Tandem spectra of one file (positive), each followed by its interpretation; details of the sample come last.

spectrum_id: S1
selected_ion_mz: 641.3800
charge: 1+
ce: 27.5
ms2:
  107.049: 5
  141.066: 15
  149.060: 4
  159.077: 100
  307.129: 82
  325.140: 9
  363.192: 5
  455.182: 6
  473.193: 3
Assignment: C36H53N2O8+; most likely C36H52N2O8 as [M+H]+. No structure assigned. It comes off at 3.5 min.
Peak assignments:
  107.049 = C7H7O+
  141.066 = C6H9N2O2+
  159.077 = C6H11N2O3+
  307.129 = C15H19N2O5+
  325.140 = C15H21N2O6+
  363.192 = C19H27N2O5+
  455.182 = C24H27N2O7+

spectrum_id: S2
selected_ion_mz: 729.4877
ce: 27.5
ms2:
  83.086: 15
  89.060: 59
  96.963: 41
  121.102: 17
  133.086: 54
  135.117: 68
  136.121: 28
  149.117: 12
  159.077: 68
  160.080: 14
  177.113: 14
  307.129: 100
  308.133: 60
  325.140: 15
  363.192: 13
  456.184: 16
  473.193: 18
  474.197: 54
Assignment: Low-mass fragments fit 159.077 C6H11N2O3+, 149.117 C7H17O3+, 135.117 C10H15+, 133.086 C6H13O3+, 121.102 C9H13+, 89.060 C4H9O2+. No formula scored well. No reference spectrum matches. It comes off at 3.6 min.

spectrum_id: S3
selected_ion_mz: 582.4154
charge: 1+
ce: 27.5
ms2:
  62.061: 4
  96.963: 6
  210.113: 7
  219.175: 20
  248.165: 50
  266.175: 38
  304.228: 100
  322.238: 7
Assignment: [M+H]+ of C36H55NO5, probably CC(C)(C)c1cc(CCC(=O)NCCOC(=O)CCc2cc(C(C)(C)C)c(O)c(C(C)(C)C)c2)cc(C(C)(C)C)c1O. It comes off at 3.5 min.
Possible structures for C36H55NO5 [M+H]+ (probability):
  CC(C)(C)c1cc(CCC(=O)NCCOC(=O)CCc2cc(C(C)(C)C)c(O)c(C(C)(C)C)c2)cc(C(C)(C)C)c1O 75%
  something else 25%
Peak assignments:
  62.061 = C2H8NO+
  210.113 = C11H16NO3+
  219.175 = C15H23O+ (piece *Cc1cc(C(C)(C)C)c(O)c(C(C)(C)C)c1)
  248.165 = C15H22NO2+
  266.175 = C15H24NO3+
  304.228 = C19H30NO2+ (piece *CCNC(=O)CCc1cc(C(C)(C)C)c(O)c(C(C)(C)C)c1)
  322.238 = C19H32NO3+

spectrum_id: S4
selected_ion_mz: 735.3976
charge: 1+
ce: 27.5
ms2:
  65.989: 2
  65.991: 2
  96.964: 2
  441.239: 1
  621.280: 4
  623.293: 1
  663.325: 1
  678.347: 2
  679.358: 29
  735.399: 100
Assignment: Ion formula probably C40H60KN2O8+. Another ion of the same compound would help confirm this. It comes off at 3.6 min.

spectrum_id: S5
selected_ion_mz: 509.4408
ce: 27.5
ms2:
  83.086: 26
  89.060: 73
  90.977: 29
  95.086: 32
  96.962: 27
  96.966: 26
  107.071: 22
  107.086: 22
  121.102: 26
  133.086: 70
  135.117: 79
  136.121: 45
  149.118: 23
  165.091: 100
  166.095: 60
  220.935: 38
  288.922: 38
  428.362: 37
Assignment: Low-mass fragments fit 149.118 C7H17O3+, 135.117 C10H15+, 133.086 C6H13O3+, 121.102 C9H13+, 107.086 C8H11+, 107.071 C4H11O3+, 95.086 C7H11+, 89.060 C4H9O2+. No formula scored well. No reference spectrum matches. It comes off at 3.8 min.

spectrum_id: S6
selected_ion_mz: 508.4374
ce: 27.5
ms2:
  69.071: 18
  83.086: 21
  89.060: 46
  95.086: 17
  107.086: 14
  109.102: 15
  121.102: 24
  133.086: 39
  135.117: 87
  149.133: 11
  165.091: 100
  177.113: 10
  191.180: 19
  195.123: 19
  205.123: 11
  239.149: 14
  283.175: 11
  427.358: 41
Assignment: Ion formula probably C31H58NO4+. This spectrum alone may not be enough to confirm it. It comes off at 3.8 min.
Peak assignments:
  69.071 = C5H9+
  83.086 = C6H11+
  95.086 = C7H11+
  107.086 = C8H11+
  109.102 = C8H13+
  121.102 = C9H13+
  135.117 = C10H15+
  149.133 = C11H17+
  165.091 = C10H13O2+
  191.180 = C14H23+
  205.123 = C13H17O2+
  427.358 = C29H47O2+

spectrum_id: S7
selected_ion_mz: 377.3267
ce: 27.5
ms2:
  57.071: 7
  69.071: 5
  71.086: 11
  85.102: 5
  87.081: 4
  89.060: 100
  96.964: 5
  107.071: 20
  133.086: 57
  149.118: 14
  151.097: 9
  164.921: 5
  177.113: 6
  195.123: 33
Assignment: [M+H]+ of C21H44O5; a weak lead is 2-[2-[2-(2-tridecoxyethoxy)ethoxy]ethoxy]ethanol, CCCCCCCCCCCCCOCCOCCOCCOCCO or something close to it. Class: Organooxygen compounds. It comes off at 3.6 min.
Possible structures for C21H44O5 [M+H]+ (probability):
  2-[2-[2-(2-tridecoxyethoxy)ethoxy]ethoxy]ethanol, CCCCCCCCCCCCCOCCOCCOCCOCCO 56%
  something else 44%
Peak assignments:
  57.071 = C4H9+
  69.071 = C5H9+
  71.086 = C5H11+
  85.102 = C6H13+
  87.081 = C5H11O+
  107.071 = C4H11O3+
  149.118 = C7H17O3+
  151.097 = C6H15O4+
  195.123 = C8H19O5+

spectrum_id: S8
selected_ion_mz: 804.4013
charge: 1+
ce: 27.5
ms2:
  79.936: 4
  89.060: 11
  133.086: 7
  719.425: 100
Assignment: Low-mass fragments fit 133.086 C6H13O3+, 89.060 C4H9O2+. No formula scored well. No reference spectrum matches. It comes off at 3.5 min.

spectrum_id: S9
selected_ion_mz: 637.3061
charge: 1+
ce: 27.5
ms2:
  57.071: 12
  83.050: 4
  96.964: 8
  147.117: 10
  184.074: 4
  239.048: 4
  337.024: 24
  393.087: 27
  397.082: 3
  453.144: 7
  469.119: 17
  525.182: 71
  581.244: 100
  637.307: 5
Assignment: Ion formula probably C33H51O8P2+. Class: Organic phosphoric acids and derivatives. It comes off at 3.6 min.
Peak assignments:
  57.071 = C4H9+
  83.050 = C5H7O+
  147.117 = C11H15+
  337.024 = C11H15O8P2+
  393.087 = C15H23O8P2+
  469.119 = C21H27O8P2+
  525.182 = C25H35O8P2+
  581.244 = C29H43O8P2+
  637.307 = C33H51O8P2+ precursor

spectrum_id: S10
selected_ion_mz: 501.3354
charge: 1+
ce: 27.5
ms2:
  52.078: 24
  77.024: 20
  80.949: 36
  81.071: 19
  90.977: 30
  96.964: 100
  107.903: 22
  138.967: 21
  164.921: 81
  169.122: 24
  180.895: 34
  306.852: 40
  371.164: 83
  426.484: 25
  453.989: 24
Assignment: Ion formula C29H50KO4+; adduct and structure open. Another ion of the same compound would help confirm this. Much of the strong signal is not assigned to this ion. It comes off at 3.8 min.

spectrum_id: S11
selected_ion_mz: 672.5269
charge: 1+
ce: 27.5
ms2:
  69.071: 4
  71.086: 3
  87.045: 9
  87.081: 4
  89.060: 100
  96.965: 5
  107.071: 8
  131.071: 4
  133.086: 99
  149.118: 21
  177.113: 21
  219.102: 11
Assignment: [M+NH4]+ of C34H70O11; a weak lead is CCCCCCCCCCCCCCOCCOCCOCCOCCOCCOCCOCCOCCOCCOCCO or something close to it. Class: Organooxygen compounds. It comes off at 3.6 min.
Possible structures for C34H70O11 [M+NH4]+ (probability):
  CCCCCCCCCCCCCCOCCOCCOCCOCCOCCOCCOCCOCCOCCOCCO 55%
  something else 45%
Peak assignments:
  87.045 = C4H7O2+
  89.060 = C4H9O2+
  107.071 = C4H11O3+
  131.071 = C6H11O3+
  133.086 = C6H13O3+
  149.118 = C7H17O3+
  177.113 = C8H17O4+
  219.102 = C13H15O3+

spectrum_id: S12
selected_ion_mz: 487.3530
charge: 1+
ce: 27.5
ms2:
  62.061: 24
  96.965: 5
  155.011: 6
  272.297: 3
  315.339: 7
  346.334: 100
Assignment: Neutral losses: C2H8NO4P to 346.334. Candidate ion formulas, none certain: C29H47N2O4+, score 0.10. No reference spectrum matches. It comes off at 3.5 min.

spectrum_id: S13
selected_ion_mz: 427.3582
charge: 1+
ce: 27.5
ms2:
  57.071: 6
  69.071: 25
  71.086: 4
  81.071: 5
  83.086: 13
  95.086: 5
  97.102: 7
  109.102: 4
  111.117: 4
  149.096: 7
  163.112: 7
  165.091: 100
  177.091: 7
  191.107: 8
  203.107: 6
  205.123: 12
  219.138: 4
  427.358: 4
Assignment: C29H47O2+; most likely C29H46O2 as [M+H]+. No structure assigned. Class: Prenol lipids. It comes off at 3.8 min.
Possible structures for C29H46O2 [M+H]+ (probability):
  CC(C)=CCCC(C)=CCCC(C)CCCC1(C)CCc2c(C)c(O)c(C)c(C)c2O1 49%
  something else 51%
Peak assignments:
  57.071 = C4H9+
  69.071 = C5H9+
  81.071 = C6H9+
  83.086 = C6H11+
  95.086 = C7H11+
  97.102 = C7H13+
  111.117 = C8H15+
  149.096 = C10H13O+
  163.112 = C11H15O+
  165.091 = C10H13O2+
  177.091 = C11H13O2+
  191.107 = C12H15O2+
  203.107 = C13H15O2+
  205.123 = C13H17O2+
  219.138 = C14H19O2+
  427.358 = C29H47O2+ precursor

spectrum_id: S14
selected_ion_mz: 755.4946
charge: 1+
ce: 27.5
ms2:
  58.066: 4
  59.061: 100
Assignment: Ion formula probably C42H67N4O8+. Another ion of the same compound would help confirm this. It comes off at 3.5 min.
Peak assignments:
  58.066 = C3H8N+
  59.061 = C2H7N2+

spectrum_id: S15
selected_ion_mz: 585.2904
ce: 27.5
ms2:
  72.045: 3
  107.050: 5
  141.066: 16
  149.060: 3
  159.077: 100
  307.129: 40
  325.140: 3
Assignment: Low-mass fragments fit 159.077 C6H11N2O3+, 141.066 C6H9N2O2+, 107.050 C7H7O+. Candidate ion formulas, none certain: C28H42N4NaO8+, score 0.10. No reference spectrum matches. The spectrum may be mixed. It comes off at 3.5 min.

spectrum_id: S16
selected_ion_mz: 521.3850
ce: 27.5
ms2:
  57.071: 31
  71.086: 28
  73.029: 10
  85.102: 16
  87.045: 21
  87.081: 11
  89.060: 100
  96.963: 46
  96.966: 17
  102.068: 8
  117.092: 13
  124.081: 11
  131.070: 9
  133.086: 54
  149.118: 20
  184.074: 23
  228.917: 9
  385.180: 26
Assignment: Low-mass fragments fit 149.118 C7H17O3+, 133.086 C6H13O3+, 131.070 C6H11O3+, 117.092 C6H13O2+, 89.060 C4H9O2+, 87.081 C5H11O+, 87.045 C4H7O2+, 85.102 C6H13+, 73.029 C3H5O2+. No formula scored well. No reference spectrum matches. It comes off at 3.5 min.

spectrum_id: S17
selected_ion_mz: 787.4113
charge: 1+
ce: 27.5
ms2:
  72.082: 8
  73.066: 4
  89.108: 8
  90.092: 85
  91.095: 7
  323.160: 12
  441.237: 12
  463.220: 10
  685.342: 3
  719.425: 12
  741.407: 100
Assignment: Neutral losses: CH2O2 to 741.407. Low-mass fragments fit 90.092 C4H12NO+, 89.108 C4H13N2+. No formula scored well. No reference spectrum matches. It comes off at 3.5 min.

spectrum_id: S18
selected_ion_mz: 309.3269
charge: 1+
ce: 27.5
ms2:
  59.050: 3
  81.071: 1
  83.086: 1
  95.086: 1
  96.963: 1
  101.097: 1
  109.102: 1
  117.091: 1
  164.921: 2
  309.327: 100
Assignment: Low-mass fragments fit 109.102 C8H13+, 101.097 C6H13O+, 95.086 C7H11+, 83.086 C6H11+, 81.071 C6H9+. No formula scored well. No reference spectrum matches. It comes off at 3.7 min.

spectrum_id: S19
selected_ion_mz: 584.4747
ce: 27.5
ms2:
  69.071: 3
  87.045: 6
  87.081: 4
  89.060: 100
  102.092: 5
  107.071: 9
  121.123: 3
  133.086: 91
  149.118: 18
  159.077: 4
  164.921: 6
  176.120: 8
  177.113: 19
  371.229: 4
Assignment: C30H66NO9+; most likely C30H62O9 as [M+NH4]+. No structure assigned. Class: Organooxygen compounds. It comes off at 3.8 min.
Possible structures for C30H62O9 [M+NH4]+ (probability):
  CCCCCCCCCCCCCCOCCOCCOCCOCCOCCOCCOCCOCCO 48%
  something else 52%
Peak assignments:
  87.045 = C4H7O2+
  87.081 = C5H11O+
  89.060 = C4H9O2+
  107.071 = C4H11O3+
  133.086 = C6H13O3+
  149.118 = C7H17O3+
  177.113 = C8H17O4+
  371.229 = C16H35O9+

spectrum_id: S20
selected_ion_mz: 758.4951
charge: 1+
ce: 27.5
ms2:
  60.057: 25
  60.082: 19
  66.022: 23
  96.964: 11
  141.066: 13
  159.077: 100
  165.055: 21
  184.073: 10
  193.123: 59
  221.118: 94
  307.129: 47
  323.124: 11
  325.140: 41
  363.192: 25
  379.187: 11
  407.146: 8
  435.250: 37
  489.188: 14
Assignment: Low-mass fragments fit 159.077 C6H11N2O3+, 141.066 C6H9N2O2+. No formula scored well. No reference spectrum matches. It comes off at 3.6 min.

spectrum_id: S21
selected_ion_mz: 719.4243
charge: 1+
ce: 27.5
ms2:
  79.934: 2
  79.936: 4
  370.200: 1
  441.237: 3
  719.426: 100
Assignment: Ion formula probably C40H60N2NaO8+. Another ion of the same compound would help confirm this. It comes off at 3.6 min.

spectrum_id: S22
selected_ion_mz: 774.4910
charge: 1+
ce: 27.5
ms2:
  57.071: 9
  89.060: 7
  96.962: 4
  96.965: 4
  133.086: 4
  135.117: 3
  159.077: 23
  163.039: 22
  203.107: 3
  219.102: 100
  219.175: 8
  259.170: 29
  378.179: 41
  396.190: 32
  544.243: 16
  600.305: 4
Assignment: Low-mass fragments fit 159.077 C6H11N2O3+, 89.060 C4H9O2+. No formula scored well. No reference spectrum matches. It comes off at 3.7 min.

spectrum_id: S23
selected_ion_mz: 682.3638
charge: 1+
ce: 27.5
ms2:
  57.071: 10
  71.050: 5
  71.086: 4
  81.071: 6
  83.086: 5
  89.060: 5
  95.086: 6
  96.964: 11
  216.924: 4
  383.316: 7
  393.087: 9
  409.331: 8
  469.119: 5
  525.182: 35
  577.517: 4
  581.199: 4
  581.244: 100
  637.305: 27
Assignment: Low-mass fragments fit 95.086 C7H11+, 89.060 C4H9O2+, 83.086 C6H11+, 81.071 C6H9+, 71.050 C4H7O+. Candidate ion formulas, none certain: C29H57NNaO15+, score 0.19. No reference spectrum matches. It comes off at 3.6 min.

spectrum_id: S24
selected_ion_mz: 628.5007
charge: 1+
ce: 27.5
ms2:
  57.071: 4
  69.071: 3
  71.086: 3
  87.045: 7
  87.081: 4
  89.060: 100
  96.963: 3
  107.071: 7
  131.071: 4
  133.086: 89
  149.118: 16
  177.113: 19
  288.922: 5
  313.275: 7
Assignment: C32H70NO10+; most likely C32H66O10 as [M+NH4]+. No structure assigned. It comes off at 3.7 min.
Possible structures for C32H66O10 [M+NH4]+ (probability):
  CCCCCCCCCCCCCCOCCOCCOCCOCCOCCOCCOCCOCCOCCO 46%
  something else 54%
Peak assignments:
  87.045 = C4H7O2+
  89.060 = C4H9O2+
  107.071 = C4H11O3+
  131.071 = C6H11O3+
  133.086 = C6H13O3+
  149.118 = C7H17O3+
  177.113 = C8H17O4+
  313.275 = C19H37O3+

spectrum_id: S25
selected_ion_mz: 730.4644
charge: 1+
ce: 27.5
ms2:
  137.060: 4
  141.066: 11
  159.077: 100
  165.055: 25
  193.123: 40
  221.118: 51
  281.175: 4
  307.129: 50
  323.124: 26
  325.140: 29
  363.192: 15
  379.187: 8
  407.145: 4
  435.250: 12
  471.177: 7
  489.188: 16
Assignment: Ion formula probably C40H64N3O9+. It comes off at 3.6 min.
Peak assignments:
  141.066 = C6H9N2O2+
  159.077 = C6H11N2O3+
  165.055 = C9H9O3+
  193.123 = C12H17O2+
  221.118 = C13H17O3+
  307.129 = C15H19N2O5+
  323.124 = C15H19N2O6+
  325.140 = C15H21N2O6+
  363.192 = C19H27N2O5+
  379.187 = C19H27N2O6+
  407.145 = C19H23N2O8+
  435.250 = C23H35N2O6+
  489.188 = C24H29N2O9+

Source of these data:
Organism: Homo sapiens
MS platform: Thermo Q Exactive Orbitrap
Preparation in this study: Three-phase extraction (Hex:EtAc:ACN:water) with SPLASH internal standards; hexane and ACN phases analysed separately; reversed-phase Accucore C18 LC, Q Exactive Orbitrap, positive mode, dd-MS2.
Extract: acetonitrile phase (polar lipids)
Clinical group: healthy
Material: adipose tissue
This injection: extraction phase: ACN; sample source: Abdominal WAT
Dataset: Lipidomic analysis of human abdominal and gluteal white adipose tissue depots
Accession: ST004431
